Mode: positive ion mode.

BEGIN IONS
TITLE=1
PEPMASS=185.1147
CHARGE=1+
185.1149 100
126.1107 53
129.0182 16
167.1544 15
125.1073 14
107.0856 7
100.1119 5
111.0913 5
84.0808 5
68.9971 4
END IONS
Fragments with one fitting formula: 125.1073 C7H13N2+, 111.0913 C6H11N2+. Formula: undetermined. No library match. RT = 12.1 min

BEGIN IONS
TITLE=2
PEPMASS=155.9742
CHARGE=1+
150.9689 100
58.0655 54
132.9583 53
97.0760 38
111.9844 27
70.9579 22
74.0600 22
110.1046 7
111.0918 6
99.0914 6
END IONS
Likely inorganic or metal-containing ion. A better scan would help confirm this. Confidence 0.78. RT = 11.2 min

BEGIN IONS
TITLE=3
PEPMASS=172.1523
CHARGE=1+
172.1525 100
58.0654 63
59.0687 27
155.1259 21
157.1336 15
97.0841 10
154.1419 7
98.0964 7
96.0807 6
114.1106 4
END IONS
Ion C9H19N2O+, likely [M+H]+ of C9H18N2O; structure open. The selected precursor is its M+1 isotope peak. Confidence 0.91. RT = 12.8 min

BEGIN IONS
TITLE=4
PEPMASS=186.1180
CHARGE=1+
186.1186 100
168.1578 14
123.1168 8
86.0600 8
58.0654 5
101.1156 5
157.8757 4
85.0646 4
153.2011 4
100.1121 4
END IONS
Fragments with one fitting formula: 123.1168 C9H15+. Formula: undetermined. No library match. RT = 9.8 min

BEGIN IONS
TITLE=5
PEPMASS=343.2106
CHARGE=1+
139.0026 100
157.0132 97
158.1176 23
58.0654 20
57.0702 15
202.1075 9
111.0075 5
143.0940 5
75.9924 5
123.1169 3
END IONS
[M+H]+ of C18H30O6; a weak lead is tributyl (Z)-prop-1-ene-1,2,3-tricarboxylate, CCCCOC(=O)C=C(CC(=O)OCCCC)C(=O)OCCCC or something close to it. Likely class: Carboxylic acids and derivatives. Confidence 0.52. RT = 9.8 min.
Assigned peaks: 57.0702: C4H9+; 111.0075: C5H3O3+; 157.0132: C6H5O5+

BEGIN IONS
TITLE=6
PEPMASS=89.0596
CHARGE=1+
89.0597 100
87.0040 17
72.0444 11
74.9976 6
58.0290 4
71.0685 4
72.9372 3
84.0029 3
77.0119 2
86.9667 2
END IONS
Ion formula probably C4H9O2+. This ion alone may not settle the call. RT = 13.5 min

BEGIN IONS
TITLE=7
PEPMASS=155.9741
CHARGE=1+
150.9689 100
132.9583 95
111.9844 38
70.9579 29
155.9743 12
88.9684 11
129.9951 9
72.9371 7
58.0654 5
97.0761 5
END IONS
Likely inorganic or metal-containing ion. Confidence 0.80. RT = 12.9 min

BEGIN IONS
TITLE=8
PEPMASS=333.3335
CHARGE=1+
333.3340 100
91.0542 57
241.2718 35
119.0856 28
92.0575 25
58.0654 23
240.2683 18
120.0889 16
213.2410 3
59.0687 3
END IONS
Ion formula probably C23H42N+. The selected precursor is its M+1 isotope peak. Confidence 0.78. RT = 10.7 min

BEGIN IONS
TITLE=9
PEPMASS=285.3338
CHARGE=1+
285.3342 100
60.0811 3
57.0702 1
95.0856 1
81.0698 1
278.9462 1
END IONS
Ion C19H42N+, likely [M]+ of C19H42N; structure open. Likely class: Organonitrogen compounds. The selected precursor is its M+1 isotope peak. Confidence 0.93. RT = 10.9 min

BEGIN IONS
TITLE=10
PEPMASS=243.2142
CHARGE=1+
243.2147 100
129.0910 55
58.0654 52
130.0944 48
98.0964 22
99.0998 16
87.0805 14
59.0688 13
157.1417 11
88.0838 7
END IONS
Ion formula C14H28NO2+; adduct and structure open. The selected precursor is its M+1 isotope peak. Confidence 0.97. RT = 11.5 min

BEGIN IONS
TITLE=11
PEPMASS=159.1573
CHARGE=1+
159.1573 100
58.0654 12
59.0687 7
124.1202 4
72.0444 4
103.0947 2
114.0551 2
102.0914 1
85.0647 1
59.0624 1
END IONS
Tentatively 2,2,6,6-Tetramethyl-4-piperidinol, CC1(C)CC(O)CC(C)(C)N1 (C9H19NO, [M+H]+). The selected precursor is its M+1 isotope peak. Confidence 0.69. RT = 13.2 min

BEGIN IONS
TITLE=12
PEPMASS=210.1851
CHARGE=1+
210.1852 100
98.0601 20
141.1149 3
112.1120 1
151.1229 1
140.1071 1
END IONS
Fragments with one fitting formula: 98.0601 C5H8NO+. Tentative formulas, best first: C13H24NO+ (score 0.38, explains 91%). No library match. RT = 11.3 min

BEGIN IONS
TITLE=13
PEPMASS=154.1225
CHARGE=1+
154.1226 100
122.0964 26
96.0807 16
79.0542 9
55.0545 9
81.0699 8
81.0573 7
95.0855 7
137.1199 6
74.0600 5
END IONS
Ion C9H16NO+, likely [M+H]+ of C9H15NO; structure open. Confidence 0.85. RT = 12.8 min.
Assigned peaks: 55.0545: C4H7+ (C5H9NO lost); 74.0600: C3H8NO+ (C6H8 lost); 79.0542: C6H7+ (C3H9NO lost); 81.0699: C6H9+ (C3H7NO lost); 95.0855: C7H11+ (C2H5NO lost); 96.0807: C6H10N+ (C3H6O lost); 122.0964: C8H12N+ (CH4O lost); 154.1226: C9H16NO+ precursor

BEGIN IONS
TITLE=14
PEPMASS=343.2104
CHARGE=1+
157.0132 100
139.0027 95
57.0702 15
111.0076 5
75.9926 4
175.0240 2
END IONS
[M+H]+ of C18H30O6; a weak lead is tributyl (Z)-prop-1-ene-1,2,3-tricarboxylate, CCCCOC(=O)C=C(CC(=O)OCCCC)C(=O)OCCCC or something close to it. Likely class: Carboxylic acids and derivatives. Confidence 0.53. RT = 11.6 min.
Assigned peaks: 57.0702: C4H9+; 111.0076: C5H3O3+; 157.0132: C6H5O5+

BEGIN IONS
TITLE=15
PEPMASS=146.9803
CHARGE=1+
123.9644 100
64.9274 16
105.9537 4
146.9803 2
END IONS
Reads as magnesium adduct ion (MgC2H4N2O2Cl+). Confidence 0.69. RT = 9.8 min

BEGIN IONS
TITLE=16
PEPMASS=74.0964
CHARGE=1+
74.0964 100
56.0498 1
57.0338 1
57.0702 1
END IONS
Ion formula C4H12N+; adduct and structure open. RT = 13.1 min

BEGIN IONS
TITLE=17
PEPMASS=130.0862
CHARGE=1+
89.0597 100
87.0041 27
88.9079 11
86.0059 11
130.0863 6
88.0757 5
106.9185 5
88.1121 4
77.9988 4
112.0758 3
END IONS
Ion formula probably C6H12NO2+. This spectrum alone may not be enough to confirm it. Confidence 0.83. RT = 12.5 min.
Assigned peaks: 88.0757: C4H10NO+ (C2H2O lost); 89.0597: C4H9O2+ (C2H3N lost); 130.0863: C6H12NO2+ precursor

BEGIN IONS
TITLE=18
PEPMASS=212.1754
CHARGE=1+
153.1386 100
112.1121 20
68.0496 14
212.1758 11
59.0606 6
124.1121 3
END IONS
Tentative formulas, best first: C11H22N3O+ (score 0.77, explains 100%). The first would be C11H21N3O as [M+H]+. If C11H22N3O+: assigned ions: 153.1386 C9H17N2+, 112.1121 C7H14N+, 68.0496 C4H6N+, 59.0606 C2H7N2+. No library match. RT = 10.8 min

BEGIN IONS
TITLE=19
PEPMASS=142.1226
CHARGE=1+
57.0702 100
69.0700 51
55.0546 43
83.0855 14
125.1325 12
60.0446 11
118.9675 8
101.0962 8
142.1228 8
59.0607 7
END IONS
Ion formula probably C8H16NO+. Confidence 0.80. RT = 12.2 min.
Assigned peaks: 55.0546: C4H7+ (C4H9NO lost); 57.0702: C4H9+ (C4H7NO lost); 60.0446: C2H6NO+ (C6H10 lost); 69.0700: C5H9+ (C3H7NO lost); 83.0855: C6H11+ (C2H5NO lost); 101.0962: C6H13O+ (C2H3N lost); 142.1228: C8H16NO+ precursor

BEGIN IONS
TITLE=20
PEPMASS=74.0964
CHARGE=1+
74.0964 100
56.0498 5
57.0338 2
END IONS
Ion formula C4H12N+; adduct and structure open. RT = 9.8 min

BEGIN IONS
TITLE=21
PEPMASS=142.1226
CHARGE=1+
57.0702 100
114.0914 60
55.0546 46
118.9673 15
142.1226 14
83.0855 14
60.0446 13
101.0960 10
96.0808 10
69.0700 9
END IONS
Ion formula probably C8H16NO+. Confidence 0.80. RT = 9.7 min.
Assigned peaks: 55.0546: C4H7+ (C4H9NO lost); 57.0702: C4H9+ (C4H7NO lost); 60.0446: C2H6NO+ (C6H10 lost); 69.0700: C5H9+ (C3H7NO lost); 83.0855: C6H11+ (C2H5NO lost); 96.0808: C6H10N+ (C2H6O lost); 101.0960: C6H13O+ (C2H3N lost); 114.0914: C6H12NO+ (C2H4 lost); 142.1226: C8H16NO+ precursor

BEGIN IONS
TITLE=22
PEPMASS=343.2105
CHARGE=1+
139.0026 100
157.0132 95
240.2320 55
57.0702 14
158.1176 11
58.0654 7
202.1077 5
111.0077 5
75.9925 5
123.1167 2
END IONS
[M+H]+ of C18H30O6; a weak lead is tributyl (Z)-prop-1-ene-1,2,3-tricarboxylate, CCCCOC(=O)C=C(CC(=O)OCCCC)C(=O)OCCCC or something close to it. Likely class: Carboxylic acids and derivatives. Confidence 0.52. RT = 10.6 min.
Assigned peaks: 57.0702: C4H9+; 111.0077: C5H3O3+; 157.0132: C6H5O5+

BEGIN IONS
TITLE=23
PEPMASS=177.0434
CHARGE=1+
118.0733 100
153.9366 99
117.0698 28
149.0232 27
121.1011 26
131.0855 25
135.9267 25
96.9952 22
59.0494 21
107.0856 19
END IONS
Fragments with one fitting formula: 59.0494 C3H7O+. Formula: undetermined. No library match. RT = 10.0 min

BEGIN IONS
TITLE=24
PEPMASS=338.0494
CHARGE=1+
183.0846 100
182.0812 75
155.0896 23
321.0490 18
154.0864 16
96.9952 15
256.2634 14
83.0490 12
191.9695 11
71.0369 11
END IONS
Fragments with one fitting formula: 154.0864 C8H12NO2+, 83.0490 C5H7O+. Formula: undetermined. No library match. RT = 9.8 min

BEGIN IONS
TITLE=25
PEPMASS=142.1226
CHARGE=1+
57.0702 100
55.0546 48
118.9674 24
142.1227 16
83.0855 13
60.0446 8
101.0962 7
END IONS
Ion formula probably C8H16NO+. Confidence 0.80. RT = 13.1 min.
Assigned peaks: 55.0546: C4H7+ (C4H9NO lost); 57.0702: C4H9+ (C4H7NO lost); 60.0446: C2H6NO+ (C6H10 lost); 83.0855: C6H11+ (C2H5NO lost); 101.0962: C6H13O+ (C2H3N lost); 142.1227: C8H16NO+ precursor

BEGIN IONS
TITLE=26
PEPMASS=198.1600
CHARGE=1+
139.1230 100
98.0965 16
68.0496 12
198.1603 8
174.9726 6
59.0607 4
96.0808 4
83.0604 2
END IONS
Fragments with one fitting formula: 139.1230 C8H15N2+, 98.0965 C6H12N+, 68.0496 C4H6N+. Tentative formulas, best first: C10H20N3O+ (score 0.46, explains 91%). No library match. RT = 11.3 min

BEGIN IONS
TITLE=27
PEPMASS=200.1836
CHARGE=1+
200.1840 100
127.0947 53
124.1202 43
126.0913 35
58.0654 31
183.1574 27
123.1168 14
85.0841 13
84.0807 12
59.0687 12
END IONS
Ion formula C11H23N2O+; adduct and structure open. The selected precursor is its M+1 isotope peak. RT = 13.4 min

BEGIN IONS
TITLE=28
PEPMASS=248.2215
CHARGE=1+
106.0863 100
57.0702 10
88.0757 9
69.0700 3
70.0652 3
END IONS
Ion C13H30NO3+, likely [M+H]+ of C13H29NO3; structure open. Confidence 0.82. RT = 12.0 min.
Assigned peaks: 57.0702: C4H9+; 88.0757: C4H10NO+; 106.0863: C4H12NO2+

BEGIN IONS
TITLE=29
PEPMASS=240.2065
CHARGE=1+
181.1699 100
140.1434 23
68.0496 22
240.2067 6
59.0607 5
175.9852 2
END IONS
Tentative formulas, best first: C13H26N3O+ (score 0.88, explains 86%). The first would be C13H25N3O as [M+H]+. If C13H26N3O+: peaks explained: 181.1699 C11H21N2+, 140.1434 C9H18N+, 68.0496 C4H6N+, 59.0607 C2H7N2+. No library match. RT = 9.7 min

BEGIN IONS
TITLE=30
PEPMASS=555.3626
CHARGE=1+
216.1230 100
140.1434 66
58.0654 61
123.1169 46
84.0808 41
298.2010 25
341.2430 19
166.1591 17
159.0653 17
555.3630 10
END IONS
Ion C29H51N2O8+, likely [M+H]+ of C29H50N2O8; structure open. Confidence 0.89. RT = 11.0 min.
Assigned peaks: 58.0654: C3H8N+; 84.0808: C5H10N+; 123.1169: C9H15+; 140.1434: C9H18N+; 159.0653: C7H11O4+; 166.1591: C11H20N+; 216.1230: C10H18NO4+; 298.2010: C16H28NO4+; 341.2430: C18H33N2O4+; 555.3630: C29H51N2O8+ precursor

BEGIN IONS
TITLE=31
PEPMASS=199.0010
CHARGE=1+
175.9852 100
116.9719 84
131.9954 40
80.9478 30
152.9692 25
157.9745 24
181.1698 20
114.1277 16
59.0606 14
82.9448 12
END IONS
Likely inorganic or metal-containing ion. Confidence 0.80. The spectrum may be mixed. RT = 9.7 min

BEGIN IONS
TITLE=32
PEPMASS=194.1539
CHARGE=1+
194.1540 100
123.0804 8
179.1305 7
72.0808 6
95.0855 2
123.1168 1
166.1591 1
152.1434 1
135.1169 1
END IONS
Ion formula probably C12H20NO+. Confidence 0.69. RT = 11.3 min.
Assigned peaks: 72.0808: C4H10N+; 95.0855: C7H11+ (C5H9NO lost); 123.0804: C8H11O+ (C4H9N lost); 123.1168: C9H15+ (C3H5NO lost); 135.1169: C10H15+ (C2H5NO lost); 152.1434: C10H18N+ (C2H2O lost); 166.1591: C11H20N+ (CO lost); 179.1305: C11H17NO+•; 194.1540: C12H20NO+ precursor
Candidates for C12H19NO [M+H]+, with the chance of each: 0.24 5,5-dimethyl-3-pyrrolidin-1-ylcyclohex-2-en-1-one, CC1(C)CC(=O)C=C(N2CCCC2)C1; 0.05 CC(C)=C(C)C=CC1=NC(C)C(C)O1; 0.71 something else

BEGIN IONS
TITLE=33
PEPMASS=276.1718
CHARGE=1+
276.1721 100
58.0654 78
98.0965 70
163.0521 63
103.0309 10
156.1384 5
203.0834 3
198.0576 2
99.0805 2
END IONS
Fragments with one fitting formula: 156.1384 C9H18NO+, 98.0965 C6H12N+, 58.0654 C3H8N+. Tentative formulas, best first: C14H27ClNO2+ (score 0.39, explains 96%). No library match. RT = 11.4 min

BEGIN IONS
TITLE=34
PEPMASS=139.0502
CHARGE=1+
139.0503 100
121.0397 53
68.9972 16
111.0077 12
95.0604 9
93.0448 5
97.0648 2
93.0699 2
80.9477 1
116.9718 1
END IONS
Tentatively Urocanic acid, O=C(O)C=Cc1cnc[nH]1 (C6H6N2O2, [M+H]+). Confidence 0.69. RT = 12.5 min.
Assigned peaks: 68.9972: C3HO2+ (C3H6N2 lost); 93.0448: C5H5N2+ (CH2O2 lost); 95.0604: C5H7N2+ (CO2 lost); 121.0397: C6H5N2O+ (H2O lost); 139.0503: C6H7N2O2+ precursor
Candidates for C6H6N2O2 [M+H]+, with the chance of each: 0.69 Urocanic acid, O=C(O)C=Cc1cnc[nH]1; 0.08 2-(1H-pyrimidin-6-ylidene)acetic acid, O=C(O)C=C1C=CN=CN1; 0.23 something else

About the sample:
Acquired on: Thermo Exactive Plus Orbitrap
Method: HILIC, positive mode
Run type: blank
Data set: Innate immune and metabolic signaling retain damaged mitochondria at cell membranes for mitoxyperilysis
